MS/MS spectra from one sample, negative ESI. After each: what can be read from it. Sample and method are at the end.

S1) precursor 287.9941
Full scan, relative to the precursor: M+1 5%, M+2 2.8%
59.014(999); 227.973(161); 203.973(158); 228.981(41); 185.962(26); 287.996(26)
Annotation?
Neutral losses: C2H4O2 to 227.973. Candidate ion formulas, none certain: C8H8N3O5P2- 0.67. If right, neutral C8H9N3O5P2, [M-H]-. If C8H8N3O5P2-: main product ions: 227.973 C6H4N3O3P2-, 203.973 C4H4N3O3P2-, 59.014 C2H3O2-. RT 1351 s. CE 30.

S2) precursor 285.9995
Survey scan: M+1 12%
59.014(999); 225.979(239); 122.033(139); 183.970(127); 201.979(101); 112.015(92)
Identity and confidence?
Neutral losses: C2H4O2 to 225.979. Candidate ion formulas, none certain: C6H10ClN3O6P- 0.13. RT 1351 s. CE 30.

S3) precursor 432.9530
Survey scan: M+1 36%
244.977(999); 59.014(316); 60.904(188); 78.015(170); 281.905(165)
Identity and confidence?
Likely inorganic or metal-containing ion. RT 1351 s. CE 30.

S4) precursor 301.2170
121.029(999) [C7H5O2-]; 301.217(219) [C20H29O2- precursor]; 72.993(111); 60.890(82); 201.886(78); 292.183(78); 139.885(73)
What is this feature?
Tentative composition C20H29O2-. The spectrum may be mixed. RT 1351 s. CE 30.

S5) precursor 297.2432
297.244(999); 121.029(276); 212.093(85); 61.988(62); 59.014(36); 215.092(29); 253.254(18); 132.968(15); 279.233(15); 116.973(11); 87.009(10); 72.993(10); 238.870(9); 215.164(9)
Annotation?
The ion is C18H33O3-. The spectrum may be mixed. RT 1351 s. CE 30.

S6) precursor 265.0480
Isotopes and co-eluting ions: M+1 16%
121.029(999) [C7H5O2-]; 96.960(49); 59.014(46) [C2H3O2-]; 265.050(29) [C14H8F3O2- precursor]; 61.988(29); 146.966(24)
Identity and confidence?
Tentative composition C14H8F3O2-. This scan alone may not settle the call. RT 1351 s. CE 30.
Structure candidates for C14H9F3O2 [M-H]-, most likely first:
- 4-[4-(trifluoromethyl)phenoxy]benzaldehyde, O=Cc1ccc(Oc2ccc(C(F)(F)F)cc2)cc1, p=11%
- not listed, p=89%

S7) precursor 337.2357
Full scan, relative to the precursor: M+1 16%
255.234(999) [C16H31O2- (loss of C2H3NaO2)]; 167.939(148); 214.825(127); 64.980(122)
What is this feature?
Tentative composition C18H34NaO4-. Another ion of the same compound would help confirm this. RT 1352 s. CE 30.

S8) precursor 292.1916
61.988(999); 248.203(469) [C16H26NO- (loss of CO2)]; 193.160(397) [C13H21O- (loss of C4H5NO2)]; 59.014(344) [C2H3O2-]; 249.187(139) [C16H25O2- (loss of HNCO)]; 235.127(127); 162.178(119)
Which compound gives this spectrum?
Tentative composition C17H26NO3-. Another ion of the same compound would help confirm this. The spectrum may be mixed. RT 1352 s. CE 30.

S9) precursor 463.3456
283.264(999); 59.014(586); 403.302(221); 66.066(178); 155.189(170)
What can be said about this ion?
Candidate ion formulas, none certain: C27H48N2O2P- 0.10; C25H51O5S- 0.09. The spectrum may be mixed. RT 1352 s. CE 30.

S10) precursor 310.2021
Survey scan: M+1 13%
98.025(999) [C4H4NO2-]; 223.206(306) [C15H27O- (loss of C2HNO3)]; 64.065(175); 60.921(164)
What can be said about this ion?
Tentative composition C17H28NO4-. RT 1352 s. CE 30.

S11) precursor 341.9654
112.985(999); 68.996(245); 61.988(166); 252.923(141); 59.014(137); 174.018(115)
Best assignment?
Likely inorganic or metal-containing ion. This scan alone may not settle the call. RT 1352 s. CE 30.

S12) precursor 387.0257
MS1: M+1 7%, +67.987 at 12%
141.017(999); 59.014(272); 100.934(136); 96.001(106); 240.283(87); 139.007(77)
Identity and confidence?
Probably not a sample metabolite as such: salt cluster ion, C10H15O10Na4-. RT 1352 s. CE 30.

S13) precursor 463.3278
283.264(999) [C18H35O2-]; 59.014(360) [C2H3O2-]; 403.311(141); 168.039(131); 92.886(129); 398.960(128); 100.912(121); 279.821(120)
Which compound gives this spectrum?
Tentative composition C24H47O8-. Another ion of the same compound would help confirm this. The spectrum may be mixed. RT 1352 s. CE 30.

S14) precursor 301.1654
121.029(999) [C7H5O2-]; 59.014(243) [C2H3O2-]; 203.169(99); 247.881(87); 52.940(87); 217.180(87) [C12H25O3- (loss of C3O3)]
Which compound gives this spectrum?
Tentative composition C15H25O6-. The spectrum may be mixed. RT 1352 s. CE 30.

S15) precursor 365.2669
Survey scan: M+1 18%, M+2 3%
283.264(999) [C18H35O2- (loss of C2H3NaO2)]; 59.014(109) [C2H3O2-]; 283.300(76); 71.055(65); 109.958(63); 148.175(61); 62.009(59)
Annotation?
Tentative composition C20H38NaO4-. Another ion of the same compound would help confirm this. RT 1352 s. CE 30.

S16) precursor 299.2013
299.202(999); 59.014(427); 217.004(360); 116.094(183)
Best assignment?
Tentative composition C20H27O2-. This scan alone may not settle the call. The spectrum may be mixed. RT 1353 s. CE 30.

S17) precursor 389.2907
59.014(999) [C2H3O2-]
Best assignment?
Tentative composition C21H41O6-. The spectrum may be mixed. RT 1353 s. CE 30.

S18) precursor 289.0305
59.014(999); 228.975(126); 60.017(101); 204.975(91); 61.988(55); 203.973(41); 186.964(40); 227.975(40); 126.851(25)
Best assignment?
Candidate ion formulas, none certain: C9H9N2O9- 0.47. The spectrum may be mixed. RT 1353 s. CE 30.

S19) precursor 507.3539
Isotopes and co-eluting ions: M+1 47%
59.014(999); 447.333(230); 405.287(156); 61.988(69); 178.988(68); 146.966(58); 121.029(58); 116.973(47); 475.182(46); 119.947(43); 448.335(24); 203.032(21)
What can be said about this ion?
Neutral losses: C2H4O2 to 447.333. RT 1353 s. CE 30.

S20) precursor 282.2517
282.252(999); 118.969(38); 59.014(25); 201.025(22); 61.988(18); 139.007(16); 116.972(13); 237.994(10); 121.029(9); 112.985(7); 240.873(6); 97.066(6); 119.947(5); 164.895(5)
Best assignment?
Unassigned. RT 1354 s. CE 30.

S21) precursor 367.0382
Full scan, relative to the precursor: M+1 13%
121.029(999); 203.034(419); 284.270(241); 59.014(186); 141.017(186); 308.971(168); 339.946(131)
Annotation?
No confident match or formula. RT 1354 s. CE 30.

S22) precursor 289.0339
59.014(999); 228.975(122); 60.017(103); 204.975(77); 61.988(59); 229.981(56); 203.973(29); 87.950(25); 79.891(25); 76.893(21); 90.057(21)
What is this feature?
No annotation. The spectrum may be mixed. RT 1355 s. CE 30.

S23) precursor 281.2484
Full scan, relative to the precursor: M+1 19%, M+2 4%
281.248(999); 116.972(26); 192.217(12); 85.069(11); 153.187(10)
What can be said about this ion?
Tentative composition C18H33O2-. RT 1355 s. CE 30.

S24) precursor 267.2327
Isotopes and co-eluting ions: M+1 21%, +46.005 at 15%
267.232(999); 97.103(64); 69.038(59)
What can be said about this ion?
Tentative composition C17H31O2-. This scan alone may not settle the call. RT 1355 s. CE 30.

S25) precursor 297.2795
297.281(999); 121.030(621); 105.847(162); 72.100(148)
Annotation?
Tentative composition C19H37O2-. The spectrum may be mixed. RT 1355 s. CE 30.

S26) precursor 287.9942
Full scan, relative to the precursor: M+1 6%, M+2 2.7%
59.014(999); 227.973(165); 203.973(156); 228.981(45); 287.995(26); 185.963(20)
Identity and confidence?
Neutral losses: C2H4O2 to 227.973. Candidate ion formulas, none certain: C8H8N3O5P2- 0.68; C6H11NO8PS- 0.15. If right, neutral C8H9N3O5P2, [M-H]-. If C8H8N3O5P2-: peaks explained: 227.973 C6H4N3O3P2-, 203.973 C4H4N3O3P2-, 59.014 C2H3O2-. RT 1356 s. CE 30.

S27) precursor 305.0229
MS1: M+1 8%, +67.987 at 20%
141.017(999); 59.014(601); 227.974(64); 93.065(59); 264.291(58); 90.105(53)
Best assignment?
Probably not a sample metabolite as such: salt cluster ion, C8H12O8Na3-. RT 1356 s. CE 30.

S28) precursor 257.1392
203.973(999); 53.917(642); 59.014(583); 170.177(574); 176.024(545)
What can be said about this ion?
Tentative composition C13H21O5-. Another ion of the same compound would help confirm this. The spectrum may be mixed. RT 1356 s. CE 30.

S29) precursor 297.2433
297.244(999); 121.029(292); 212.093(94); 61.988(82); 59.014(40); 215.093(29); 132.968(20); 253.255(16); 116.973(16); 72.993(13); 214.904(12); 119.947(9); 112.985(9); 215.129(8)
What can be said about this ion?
The ion is C18H33O3-. The spectrum may be mixed. RT 1356 s. CE 30.

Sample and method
Species: Caenorhabditis elegans
MS platform: Thermo Orbitrap ID-X Tribrid
Study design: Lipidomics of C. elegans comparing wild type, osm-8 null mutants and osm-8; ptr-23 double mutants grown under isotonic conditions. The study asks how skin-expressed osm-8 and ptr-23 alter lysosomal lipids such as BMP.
Time: day 1 adult
Method: negative mode lipidomics, C18
Medium: NGM plates with OP50, 51 mM NaCl
Material: whole worms (day 1 adults)
Genotype: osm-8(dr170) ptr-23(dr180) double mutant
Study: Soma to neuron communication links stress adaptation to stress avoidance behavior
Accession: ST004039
